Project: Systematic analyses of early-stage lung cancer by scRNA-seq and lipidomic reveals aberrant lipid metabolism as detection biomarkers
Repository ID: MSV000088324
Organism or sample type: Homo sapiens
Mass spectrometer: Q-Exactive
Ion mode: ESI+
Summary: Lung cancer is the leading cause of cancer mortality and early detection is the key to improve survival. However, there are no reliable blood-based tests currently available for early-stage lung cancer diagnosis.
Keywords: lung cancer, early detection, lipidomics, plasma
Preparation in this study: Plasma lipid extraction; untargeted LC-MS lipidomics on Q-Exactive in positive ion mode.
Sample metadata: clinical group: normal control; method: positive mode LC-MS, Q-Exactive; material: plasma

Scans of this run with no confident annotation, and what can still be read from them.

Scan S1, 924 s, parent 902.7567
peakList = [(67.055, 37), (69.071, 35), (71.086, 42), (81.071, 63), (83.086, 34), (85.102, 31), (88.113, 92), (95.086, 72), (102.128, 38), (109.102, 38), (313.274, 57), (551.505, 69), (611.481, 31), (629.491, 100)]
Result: Fragments with one fitting formula: 109.102 C8H13+, 102.128 C6H16N+, 95.086 C7H11+, 88.113 C5H14N+, 85.102 C6H13+, 83.086 C6H11+, 81.071 C6H9+, 71.086 C5H11+, 69.071 C5H9+, 67.055 C5H7+.

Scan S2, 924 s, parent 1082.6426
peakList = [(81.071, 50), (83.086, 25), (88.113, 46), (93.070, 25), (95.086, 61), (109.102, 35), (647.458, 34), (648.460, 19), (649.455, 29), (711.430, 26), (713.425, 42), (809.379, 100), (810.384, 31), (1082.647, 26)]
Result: Fragments with one fitting formula: 109.102 C8H13+, 95.086 C7H11+, 93.070 C7H9+, 88.113 C5H14N+, 83.086 C6H11+, 81.071 C6H9+.

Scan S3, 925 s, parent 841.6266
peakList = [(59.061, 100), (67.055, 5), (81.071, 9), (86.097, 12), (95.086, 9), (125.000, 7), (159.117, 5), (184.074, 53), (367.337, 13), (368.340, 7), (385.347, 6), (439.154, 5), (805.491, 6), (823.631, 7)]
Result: Fragments with one fitting formula: 95.086 C7H11+, 86.097 C5H12N+, 81.071 C6H9+, 67.055 C5H7+, 59.061 C2H7N2+.

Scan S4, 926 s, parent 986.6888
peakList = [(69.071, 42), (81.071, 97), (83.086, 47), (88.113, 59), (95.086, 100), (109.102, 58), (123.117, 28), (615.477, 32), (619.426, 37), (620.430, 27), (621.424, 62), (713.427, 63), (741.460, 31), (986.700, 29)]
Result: Fragments with one fitting formula: 123.117 C9H15+, 109.102 C8H13+, 95.086 C7H11+, 88.113 C5H14N+, 83.086 C6H11+, 81.071 C6H9+, 69.071 C5H9+.

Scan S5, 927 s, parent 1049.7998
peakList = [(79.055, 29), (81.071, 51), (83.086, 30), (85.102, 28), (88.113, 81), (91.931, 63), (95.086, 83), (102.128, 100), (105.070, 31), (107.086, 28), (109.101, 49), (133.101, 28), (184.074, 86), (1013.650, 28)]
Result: Fragments with one fitting formula: 133.101 C10H13+, 109.101 C8H13+, 107.086 C8H11+, 105.070 C8H9+, 102.128 C6H16N+, 95.086 C7H11+, 88.113 C5H14N+, 85.102 C6H13+, 83.086 C6H11+, 81.071 C6H9+, 79.055 C6H7+.

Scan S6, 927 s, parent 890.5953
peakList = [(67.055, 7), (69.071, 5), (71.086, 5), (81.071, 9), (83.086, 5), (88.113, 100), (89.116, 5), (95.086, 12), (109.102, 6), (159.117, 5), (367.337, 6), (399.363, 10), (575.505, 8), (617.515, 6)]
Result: Fragments with one fitting formula: 109.102 C8H13+, 95.086 C7H11+, 88.113 C5H14N+, 81.071 C6H9+, 69.071 C5H9+, 67.055 C5H7+.

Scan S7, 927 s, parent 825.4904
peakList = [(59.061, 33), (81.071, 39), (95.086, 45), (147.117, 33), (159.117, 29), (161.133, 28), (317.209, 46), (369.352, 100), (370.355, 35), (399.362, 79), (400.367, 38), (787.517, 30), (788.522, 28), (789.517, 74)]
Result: Neutral losses: HCl to 789.517. Fragments with one fitting formula: 161.133 C12H17+, 159.117 C12H15+, 147.117 C11H15+, 95.086 C7H11+, 81.071 C6H9+, 59.061 C2H7N2+.

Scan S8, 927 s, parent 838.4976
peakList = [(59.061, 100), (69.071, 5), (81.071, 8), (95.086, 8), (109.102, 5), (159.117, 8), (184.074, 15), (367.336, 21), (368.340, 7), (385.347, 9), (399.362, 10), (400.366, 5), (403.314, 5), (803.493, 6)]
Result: Fragments with one fitting formula: 109.102 C8H13+, 95.086 C7H11+, 81.071 C6H9+, 69.071 C5H9+, 59.061 C2H7N2+.
